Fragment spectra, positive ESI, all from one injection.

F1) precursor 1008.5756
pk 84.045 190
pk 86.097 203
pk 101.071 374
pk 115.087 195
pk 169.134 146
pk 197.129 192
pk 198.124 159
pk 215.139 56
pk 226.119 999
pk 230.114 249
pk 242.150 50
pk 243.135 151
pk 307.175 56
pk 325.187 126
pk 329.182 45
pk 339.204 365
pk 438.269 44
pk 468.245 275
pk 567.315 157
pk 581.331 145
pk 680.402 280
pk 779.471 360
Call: Tentatively CCC(C)C(NC(=O)C(CCC(=O)O)NC(=O)C(CC(C)C)NC(=O)C(CCC(N)=O)NC(=O)C1CCCN1C(=O)C(N)C(C)C)C(=O)NC(C(=O)N1CCCC1C(=O)NC(CC(N)=O)C(=O)O)C(C)C or a related isomer (C46H77N11O14, [M+H]+). Retention time: 2.7 min.
Peaks:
84.045 C4H6NO+
86.097 C5H12N+
101.071 C4H9N2O+
115.087 C5H11N2O+
169.134 C9H17N2O+
197.129 C10H17N2O2+
198.124 C9H16N3O2+
215.139 C10H19N2O3+
226.119 C10H16N3O3+
242.150 C11H20N3O3+
Candidates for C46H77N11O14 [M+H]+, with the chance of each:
CCC(C)C(NC(=O)C(CCC(=O)O)NC(=O)C(CC(C)C)NC(=O)C(CCC(N)=O)NC(=O)C1CCCN1C(=O)C(N)C(C)C)C(=O)NC(C(=O)N1CCCC1C(=O)NC(CC(N)=O)C(=O)O)C(C)C 0.24
other 0.76

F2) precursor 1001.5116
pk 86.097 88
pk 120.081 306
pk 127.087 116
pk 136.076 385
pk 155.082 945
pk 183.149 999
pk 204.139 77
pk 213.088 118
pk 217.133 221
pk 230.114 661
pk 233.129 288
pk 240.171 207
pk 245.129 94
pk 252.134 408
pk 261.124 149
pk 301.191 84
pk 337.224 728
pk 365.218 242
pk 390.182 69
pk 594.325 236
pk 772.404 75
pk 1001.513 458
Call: Tentatively CCC(C)C(NC(=O)C1CCCN1C(=O)CNC(=O)C1CCCN1C(=O)C(Cc1ccccc1)NC(=O)C1CCCN1C(=O)C(N)Cc1ccc(O)cc1)C(=O)N1CCCC1C(=O)NC(CC(N)=O)C(=O)O or a related isomer (C50H68N10O12, [M+H]+). Retention time: 2.8 min.
Peaks:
86.097 C5H12N+
120.081 C8H10N+
127.087 C6H11N2O+
136.076 C8H10NO+
155.082 C7H11N2O2+
183.149 C10H19N2O+
204.139 C13H18NO+
213.088 C9H13N2O4+
217.133 C13H17N2O+
230.114 C9H16N3O4+
233.129 C13H17N2O2+
240.171 C12H22N3O2+
245.129 C14H17N2O2+
252.134 C12H18N3O3+
261.124 C14H17N2O3+
301.191 C18H25N2O2+
390.182 C23H24N3O3+
1001.513 precursor
Candidates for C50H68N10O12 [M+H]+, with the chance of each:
CCC(C)C(NC(=O)C1CCCN1C(=O)CNC(=O)C1CCCN1C(=O)C(Cc1ccccc1)NC(=O)C1CCCN1C(=O)C(N)Cc1ccc(O)cc1)C(=O)N1CCCC1C(=O)NC(CC(N)=O)C(=O)O 0.39
other 0.61

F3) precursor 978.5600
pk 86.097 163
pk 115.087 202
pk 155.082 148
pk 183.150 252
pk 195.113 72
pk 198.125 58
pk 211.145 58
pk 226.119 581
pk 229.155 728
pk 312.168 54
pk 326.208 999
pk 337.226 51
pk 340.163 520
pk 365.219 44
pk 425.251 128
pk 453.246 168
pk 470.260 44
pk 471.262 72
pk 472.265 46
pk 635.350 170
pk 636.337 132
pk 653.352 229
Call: Likely formula C45H75N11O13 ([M+H]+, ion C45H76N11O13+). Retention time: 2.9 min.
Peaks:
86.097 C5H12N+
115.087 C5H11N2O+
155.082 C7H11N2O2+
183.150 C10H19N2O+
195.113 C10H15N2O2+
211.145 C11H19N2O2+
226.119 C10H16N3O3+
229.155 C11H21N2O3+
326.208 C16H28N3O4+

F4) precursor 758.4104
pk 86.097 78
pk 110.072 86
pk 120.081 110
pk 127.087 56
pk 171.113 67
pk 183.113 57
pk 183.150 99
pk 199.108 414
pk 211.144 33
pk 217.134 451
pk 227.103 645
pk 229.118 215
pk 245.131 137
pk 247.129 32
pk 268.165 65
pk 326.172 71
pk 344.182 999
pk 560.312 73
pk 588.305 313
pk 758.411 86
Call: Likely formula C37H55N7O10 ([M+H]+, ion C37H56N7O10+). Retention time: 2.8 min.
Peaks:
86.097 C5H12N+
110.072 C5H8N3+
120.081 C8H10N+
127.087 C6H11N2O+
171.113 C8H15N2O2+
183.113 C9H15N2O2+
183.150 C10H19N2O+
199.108 C9H15N2O3+
217.134 C13H17N2O+
227.103 C10H15N2O4+
229.118 C10H17N2O4+
588.305 C29H42N5O8+
758.411 precursor
Candidates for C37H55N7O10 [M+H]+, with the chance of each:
CC(NC(=O)C(N)C(C)C)C(=O)N1CCCC1C(=O)NC(Cc1ccccc1)C(=O)N1CCCC1C(=O)NC(CCC(=O)O)C(=O)NC(C(=O)O)C(C)C (in silico) 0.15
other 0.85

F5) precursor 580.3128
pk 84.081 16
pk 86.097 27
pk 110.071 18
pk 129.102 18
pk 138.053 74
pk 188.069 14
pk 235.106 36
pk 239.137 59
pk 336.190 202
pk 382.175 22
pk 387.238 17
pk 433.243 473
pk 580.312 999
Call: Likely CC(C)C(N)C(=O)NC(C(=O)N1CCCC1C(=O)N1CCCC1C(=O)NC(Cc1ccccc1)C(=O)O)C(C)C or a close isomer (C29H43N5O6, [M+Na]+). Likely class: Polypeptides. Retention time: 2.7 min.
Peaks:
86.097 C5H12N+
138.053 C5H9NNaO2+
235.106 C10H16N2NaO3+
239.137 C10H20N2NaO3+
433.243 C20H34N4NaO5+
580.312 precursor
Candidates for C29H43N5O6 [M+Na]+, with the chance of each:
CC(C)C(N)C(=O)NC(C(=O)N1CCCC1C(=O)N1CCCC1C(=O)NC(Cc1ccccc1)C(=O)O)C(C)C 0.78
other 0.22

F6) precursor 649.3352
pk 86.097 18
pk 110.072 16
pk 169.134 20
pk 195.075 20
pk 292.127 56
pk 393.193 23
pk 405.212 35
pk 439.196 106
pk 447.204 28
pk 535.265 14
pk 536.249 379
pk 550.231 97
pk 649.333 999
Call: Tentatively Isoleucine, L-prolyl-phenylalanyl-prolylglycyl-prolyl-, CCC(C)C(NC(=O)C1CCCN1C(=O)CNC(=O)C1CCCN1C(=O)C(Cc1ccccc1)NC(=O)C1CCCN1)C(=O)O or a related isomer (C32H46N6O7, [M+Na]+). Likely class: Polypeptides. Retention time: 2.8 min.
Peaks:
86.097 C5H12N+
110.072 C5H8N3+
169.134 C9H17N2O+
195.075 C7H12N2NaO3+
447.204 C25H27N4O4+
536.249 C26H35N5NaO6+
649.333 precursor
Candidates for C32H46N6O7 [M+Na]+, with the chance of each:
Isoleucine, L-prolyl-phenylalanyl-prolylglycyl-prolyl-, CCC(C)C(NC(=O)C1CCCN1C(=O)CNC(=O)C1CCCN1C(=O)C(Cc1ccccc1)NC(=O)C1CCCN1)C(=O)O 0.68
CC(C)CC(NC(=O)C1CCCN1C(=O)CNC(=O)C1CCCN1C(=O)C(Cc1ccccc1)NC(=O)C1CCCN1)C(=O)O (in silico) 0.03
other 0.29

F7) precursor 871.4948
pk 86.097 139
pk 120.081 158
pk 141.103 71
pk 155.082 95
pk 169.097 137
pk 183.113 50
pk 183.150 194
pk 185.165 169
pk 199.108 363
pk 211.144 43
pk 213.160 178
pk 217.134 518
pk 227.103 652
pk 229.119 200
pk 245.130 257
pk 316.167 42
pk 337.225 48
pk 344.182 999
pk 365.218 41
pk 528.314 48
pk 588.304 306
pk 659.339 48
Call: Likely formula C43H66N8O11 ([M+H]+, ion C43H67N8O11+). Retention time: 3.0 min.
Peaks:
86.097 C5H12N+
120.081 C8H10N+
141.103 C7H13N2O+
155.082 C7H11N2O2+
169.097 C8H13N2O2+
183.113 C9H15N2O2+
183.150 C10H19N2O+
185.165 C10H21N2O+
199.108 C9H15N2O3+
211.144 C11H19N2O2+
213.160 C11H21N2O2+
217.134 C13H17N2O+
227.103 C10H15N2O4+
229.119 C10H17N2O4+
245.130 C14H17N2O2+
316.167 C17H22N3O3+
337.225 C17H29N4O3+
588.304 C29H42N5O8+

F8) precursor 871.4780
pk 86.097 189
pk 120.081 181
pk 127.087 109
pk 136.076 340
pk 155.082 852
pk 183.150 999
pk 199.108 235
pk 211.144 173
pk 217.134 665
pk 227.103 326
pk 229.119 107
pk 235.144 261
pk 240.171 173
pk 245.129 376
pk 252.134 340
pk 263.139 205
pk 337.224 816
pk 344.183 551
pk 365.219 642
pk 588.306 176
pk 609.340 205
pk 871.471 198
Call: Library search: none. No confident formula. Fragments with one fitting formula: 155.082 C7H11N2O2+, 136.076 C8H10NO+, 120.081 C8H10N+, 86.097 C5H12N+. Retention time: 3.0 min.

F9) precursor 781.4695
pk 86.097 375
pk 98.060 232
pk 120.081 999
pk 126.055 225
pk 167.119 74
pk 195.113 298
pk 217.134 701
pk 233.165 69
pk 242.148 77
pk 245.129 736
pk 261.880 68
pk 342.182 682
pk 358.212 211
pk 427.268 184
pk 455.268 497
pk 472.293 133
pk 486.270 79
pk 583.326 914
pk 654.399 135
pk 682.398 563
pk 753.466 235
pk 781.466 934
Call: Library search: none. No confident formula. Fragments with one fitting formula: 126.055 C6H8NO2+, 120.081 C8H10N+, 86.097 C5H12N+. Retention time: 2.9 min.

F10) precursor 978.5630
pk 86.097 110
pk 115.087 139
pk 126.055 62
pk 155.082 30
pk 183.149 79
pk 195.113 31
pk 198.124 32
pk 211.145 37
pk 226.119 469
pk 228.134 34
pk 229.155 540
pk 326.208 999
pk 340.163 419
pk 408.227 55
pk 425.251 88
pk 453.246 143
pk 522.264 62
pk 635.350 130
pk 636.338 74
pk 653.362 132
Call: Likely formula C45H75N11O13 ([M+H]+, ion C45H76N11O13+). Retention time: 2.8 min.
Peaks:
86.097 C5H12N+
115.087 C5H11N2O+
126.055 C6H8NO2+
183.149 C10H19N2O+
226.119 C10H16N3O3+
229.155 C11H21N2O3+
326.208 C16H28N3O4+

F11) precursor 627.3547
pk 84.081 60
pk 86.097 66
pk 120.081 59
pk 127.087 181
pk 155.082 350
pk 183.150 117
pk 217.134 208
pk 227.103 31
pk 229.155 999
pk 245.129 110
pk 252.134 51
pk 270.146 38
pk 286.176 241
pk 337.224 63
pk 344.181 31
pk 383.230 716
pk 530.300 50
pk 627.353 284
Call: Likely Isoleucine, L-prolyl-phenylalanyl-prolylglycyl-prolyl-, CCC(C)C(NC(=O)C1CCCN1C(=O)CNC(=O)C1CCCN1C(=O)C(Cc1ccccc1)NC(=O)C1CCCN1)C(=O)O or a close isomer (C32H46N6O7, [M+H]+). Likely class: Polypeptides. Retention time: 2.8 min.
Peaks:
84.081 C5H10N+
86.097 C5H12N+
120.081 C8H10N+
127.087 C6H11N2O+
155.082 C7H11N2O2+
183.150 C10H19N2O+
217.134 C13H17N2O+
229.155 C11H21N2O3+
245.129 C14H17N2O2+
252.134 C12H18N3O3+
286.176 C13H24N3O4+
383.230 C18H31N4O5+
530.300 C27H40N5O6+ loss of C5H7NO
627.353 precursor
Candidates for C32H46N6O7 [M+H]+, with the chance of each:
Isoleucine, L-prolyl-phenylalanyl-prolylglycyl-prolyl-, CCC(C)C(NC(=O)C1CCCN1C(=O)CNC(=O)C1CCCN1C(=O)C(Cc1ccccc1)NC(=O)C1CCCN1)C(=O)O 0.72
CC(C)CC(NC(=O)C1CCCN1C(=O)CNC(=O)C1CCCN1C(=O)C(Cc1ccccc1)NC(=O)C1CCCN1)C(=O)O (in silico) 0.03
other 0.25

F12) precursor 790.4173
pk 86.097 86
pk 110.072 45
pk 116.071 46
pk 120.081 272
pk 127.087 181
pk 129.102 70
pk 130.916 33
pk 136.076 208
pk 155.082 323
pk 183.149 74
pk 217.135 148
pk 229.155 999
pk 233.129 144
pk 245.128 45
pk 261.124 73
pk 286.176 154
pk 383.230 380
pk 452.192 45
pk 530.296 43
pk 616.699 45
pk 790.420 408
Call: Likely CCC(C)C(NC(=O)C1CCCN1C(=O)CNC(=O)C1CCCN1C(=O)C(Cc1ccccc1)NC(=O)C1CCCN1C(=O)C(N)Cc1ccc(O)cc1)C(=O)O or a close isomer (C41H55N7O9, [M+H]+). Retention time: 3.0 min.
Peaks:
86.097 C5H12N+
110.072 C5H8N3+
116.071 C5H10NO2+
120.081 C8H10N+
127.087 C6H11N2O+
129.102 C6H13N2O+
136.076 C8H10NO+
155.082 C7H11N2O2+
183.149 C10H19N2O+
217.135 C13H17N2O+
229.155 C11H21N2O3+
233.129 C13H17N2O2+
261.124 C14H17N2O3+
286.176 C13H24N3O4+
530.296 C22H40N7O8+
790.420 precursor
Candidates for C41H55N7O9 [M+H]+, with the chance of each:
CCC(C)C(NC(=O)C1CCCN1C(=O)CNC(=O)C1CCCN1C(=O)C(Cc1ccccc1)NC(=O)C1CCCN1C(=O)C(N)Cc1ccc(O)cc1)C(=O)O 0.76
other 0.24

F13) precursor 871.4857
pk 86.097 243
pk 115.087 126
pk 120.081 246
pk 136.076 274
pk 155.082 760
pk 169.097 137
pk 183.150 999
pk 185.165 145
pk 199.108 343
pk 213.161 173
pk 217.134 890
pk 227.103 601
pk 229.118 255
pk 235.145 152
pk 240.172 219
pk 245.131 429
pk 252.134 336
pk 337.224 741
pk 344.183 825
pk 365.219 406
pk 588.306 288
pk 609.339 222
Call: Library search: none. No confident formula. Fragments with one fitting formula: 155.082 C7H11N2O2+, 120.081 C8H10N+, 115.087 C5H11N2O+, 86.097 C5H12N+. Retention time: 3.0 min.

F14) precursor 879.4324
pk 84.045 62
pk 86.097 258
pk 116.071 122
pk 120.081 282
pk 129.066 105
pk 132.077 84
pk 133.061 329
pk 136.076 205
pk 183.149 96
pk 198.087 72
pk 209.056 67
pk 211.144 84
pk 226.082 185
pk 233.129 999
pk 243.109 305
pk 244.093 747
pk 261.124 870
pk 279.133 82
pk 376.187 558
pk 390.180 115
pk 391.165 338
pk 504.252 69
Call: Tentative composition C42H59N10O11+. A better scan would help confirm this. Retention time: 2.9 min.
Peaks:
84.045 C4H6NO+
86.097 C5H12N+
116.071 C5H10NO2+
120.081 C8H10N+
129.066 C5H9N2O2+
132.077 C4H10N3O2+
133.061 C4H9N2O3+
136.076 C8H10NO+
183.149 C10H19N2O+
198.087 C8H12N3O3+
209.056 C9H9N2O4+
211.144 C11H19N2O2+
226.082 C9H12N3O4+
233.129 C13H17N2O2+
243.109 C9H15N4O4+
244.093 C9H14N3O5+
261.124 C14H17N2O3+

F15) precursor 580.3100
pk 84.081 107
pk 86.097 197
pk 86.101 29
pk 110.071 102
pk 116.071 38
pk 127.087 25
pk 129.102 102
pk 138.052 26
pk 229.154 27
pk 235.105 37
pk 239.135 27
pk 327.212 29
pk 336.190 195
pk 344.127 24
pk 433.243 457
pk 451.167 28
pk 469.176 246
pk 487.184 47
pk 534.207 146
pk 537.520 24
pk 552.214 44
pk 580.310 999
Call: Likely CC(C)C(N)C(=O)NC(C(=O)N1CCCC1C(=O)N1CCCC1C(=O)NC(Cc1ccccc1)C(=O)O)C(C)C or a close isomer (C29H43N5O6, [M+Na]+). Likely class: Polypeptides. A better scan would help confirm this. Retention time: 2.7 min.
Peaks:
84.081 C5H10N+
86.097 C5H12N+
110.071 C5H8N3+
116.071 C5H10NO2+
127.087 C6H11N2O+
129.102 C6H13N2O+
138.052 C5H9NNaO2+
239.135 C7H19N4O5+
327.212 C25H27+
344.127 C20H19NNaO3+
433.243 C20H34N4NaO5+
580.310 precursor
Candidates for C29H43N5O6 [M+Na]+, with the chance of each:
CC(C)C(N)C(=O)NC(C(=O)N1CCCC1C(=O)N1CCCC1C(=O)NC(Cc1ccccc1)C(=O)O)C(C)C 0.73
other 0.27

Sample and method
Source: Bacillus subtilis
Acquired on: Q Exactive
Medium: LB
Title: Bacilus subtilis fungus interaction II
